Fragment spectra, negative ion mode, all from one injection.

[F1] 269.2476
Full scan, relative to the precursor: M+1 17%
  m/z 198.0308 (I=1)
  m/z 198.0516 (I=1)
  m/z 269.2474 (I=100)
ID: Ion formula C17H33O2-; adduct and structure open. A better scan would help confirm this. Elutes at 3.0 min. Energy setting: 30.

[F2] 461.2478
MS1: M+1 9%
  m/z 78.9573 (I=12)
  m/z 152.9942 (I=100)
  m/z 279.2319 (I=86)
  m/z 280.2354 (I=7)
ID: Reads as multiply charged ion. This ion alone may not settle the call. (p = 0.90). Elutes at 3.1 min. Energy setting: 30.

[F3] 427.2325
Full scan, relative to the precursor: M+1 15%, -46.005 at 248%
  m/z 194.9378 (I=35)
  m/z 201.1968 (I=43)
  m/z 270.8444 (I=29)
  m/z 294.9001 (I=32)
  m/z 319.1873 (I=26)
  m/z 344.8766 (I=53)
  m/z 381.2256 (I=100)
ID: Best ion formula, uncertain: C22H35O8-. Some main peaks are unassigned, so the spectrum may be mixed. Elutes at 3.2 min. Energy setting: 30.

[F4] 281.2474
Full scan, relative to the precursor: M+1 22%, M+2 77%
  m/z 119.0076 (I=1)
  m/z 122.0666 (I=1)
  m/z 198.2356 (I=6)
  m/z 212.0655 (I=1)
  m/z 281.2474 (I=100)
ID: Best ion formula, uncertain: C18H33O2-. Elutes at 3.2 min. Energy setting: 30.

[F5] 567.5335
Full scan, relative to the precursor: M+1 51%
  m/z 283.2630 (I=100) = C18H35O2-
ID: Ion formula C36H71O4-; adduct and structure open. A better scan would help confirm this. (p = 0.96). Elutes at 3.2 min. Energy setting: 30.

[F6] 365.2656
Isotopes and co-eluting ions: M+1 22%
  m/z 283.2630 (I=100) = C18H35O2- (loss of C2H3NaO2)
  m/z 365.2659 (I=20) = precursor
ID: Best ion formula, uncertain: C20H38NaO4-. This ion alone may not settle the call. (p = 0.79). Elutes at 3.2 min. Energy setting: 30.

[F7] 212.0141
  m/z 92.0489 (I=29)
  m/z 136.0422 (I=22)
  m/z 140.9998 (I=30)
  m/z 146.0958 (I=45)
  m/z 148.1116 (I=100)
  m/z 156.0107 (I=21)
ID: Unassigned. The spectrum may be mixed. Elutes at 3.2 min. Energy setting: 30.

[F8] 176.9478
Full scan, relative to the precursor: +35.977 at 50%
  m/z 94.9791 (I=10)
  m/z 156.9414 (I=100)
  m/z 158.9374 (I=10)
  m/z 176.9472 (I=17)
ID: Neutral losses: H2O to 158.9374, HF to 156.9414. Elutes at 3.5 min. Energy setting: 30.

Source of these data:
Source: Homo sapiens
Acquired on: Thermo Q Exactive Plus Orbitrap
Method: CSH, negative mode
Time: time point 7
Material: jejunum lumen supernatant
Run details: factor: Time point 7
Project: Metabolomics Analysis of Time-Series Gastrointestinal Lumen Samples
